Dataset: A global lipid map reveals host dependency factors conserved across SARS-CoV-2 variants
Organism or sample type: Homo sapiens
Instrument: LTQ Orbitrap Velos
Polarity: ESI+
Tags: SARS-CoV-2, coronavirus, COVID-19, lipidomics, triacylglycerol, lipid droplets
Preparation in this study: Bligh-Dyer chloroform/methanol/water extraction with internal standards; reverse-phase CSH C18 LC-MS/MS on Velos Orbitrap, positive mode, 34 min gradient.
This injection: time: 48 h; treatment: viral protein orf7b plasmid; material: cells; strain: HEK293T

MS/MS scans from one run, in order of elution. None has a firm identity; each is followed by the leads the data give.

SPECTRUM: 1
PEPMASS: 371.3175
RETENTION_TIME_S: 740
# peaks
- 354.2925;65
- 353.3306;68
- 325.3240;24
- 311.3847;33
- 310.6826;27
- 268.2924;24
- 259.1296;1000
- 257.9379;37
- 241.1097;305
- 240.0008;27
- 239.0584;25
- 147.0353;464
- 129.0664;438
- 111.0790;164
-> The ion is C22H43O4+. This scan alone may not settle the call. Some main peaks are unassigned, so the spectrum may be mixed.

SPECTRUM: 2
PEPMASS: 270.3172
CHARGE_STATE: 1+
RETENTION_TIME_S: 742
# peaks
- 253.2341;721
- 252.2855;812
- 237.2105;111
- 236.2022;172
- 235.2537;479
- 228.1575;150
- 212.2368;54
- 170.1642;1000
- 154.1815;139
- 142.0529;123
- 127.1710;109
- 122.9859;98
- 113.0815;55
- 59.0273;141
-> Best ion formula, uncertain: C18H40N+. Some main peaks are unassigned, so the spectrum may be mixed.

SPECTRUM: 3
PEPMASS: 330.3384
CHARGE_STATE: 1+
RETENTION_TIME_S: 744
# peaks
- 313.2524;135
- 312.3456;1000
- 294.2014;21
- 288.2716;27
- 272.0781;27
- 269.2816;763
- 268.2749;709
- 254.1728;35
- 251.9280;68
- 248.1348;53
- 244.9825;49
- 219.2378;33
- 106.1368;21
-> Best ion formula, uncertain: C20H44NO2+. This scan alone may not settle the call.

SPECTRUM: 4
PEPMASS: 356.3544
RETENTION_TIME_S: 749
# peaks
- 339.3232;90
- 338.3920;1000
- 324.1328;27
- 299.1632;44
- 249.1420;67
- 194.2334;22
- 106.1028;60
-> The ion is C22H46NO2+. Some main peaks are unassigned, so the spectrum may be mixed.

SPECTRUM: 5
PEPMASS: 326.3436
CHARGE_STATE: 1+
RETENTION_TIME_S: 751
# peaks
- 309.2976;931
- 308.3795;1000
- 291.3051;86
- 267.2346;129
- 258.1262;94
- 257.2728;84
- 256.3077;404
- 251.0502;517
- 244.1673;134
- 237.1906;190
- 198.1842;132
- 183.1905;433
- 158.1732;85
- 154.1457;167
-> Best ion formula, uncertain: C21H44NO+. This scan alone may not settle the call. Some main peaks are unassigned, so the spectrum may be mixed.

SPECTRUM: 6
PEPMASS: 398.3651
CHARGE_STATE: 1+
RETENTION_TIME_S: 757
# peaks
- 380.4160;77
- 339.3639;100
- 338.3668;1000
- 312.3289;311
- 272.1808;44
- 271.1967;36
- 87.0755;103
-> Best ion formula, uncertain: C24H48NO3+. This scan alone may not settle the call. Some main peaks are unassigned, so the spectrum may be mixed.

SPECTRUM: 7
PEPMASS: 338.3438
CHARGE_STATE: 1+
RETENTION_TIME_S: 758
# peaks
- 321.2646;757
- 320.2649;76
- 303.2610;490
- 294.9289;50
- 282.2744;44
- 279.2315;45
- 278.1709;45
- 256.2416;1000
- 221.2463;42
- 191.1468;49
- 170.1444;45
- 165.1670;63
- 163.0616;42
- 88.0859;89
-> Best ion formula, uncertain: C22H44NO+. This scan alone may not settle the call. Some main peaks are unassigned, so the spectrum may be mixed.

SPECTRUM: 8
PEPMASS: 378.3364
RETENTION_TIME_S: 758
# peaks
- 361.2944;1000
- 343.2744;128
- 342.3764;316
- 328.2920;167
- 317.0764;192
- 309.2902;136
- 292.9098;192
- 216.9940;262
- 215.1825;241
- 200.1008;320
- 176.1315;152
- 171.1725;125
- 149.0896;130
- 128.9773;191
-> Best ion formula, uncertain: C22H45NNaO2+. Another ion of the same compound would help confirm this. Some main peaks are unassigned, so the spectrum may be mixed.
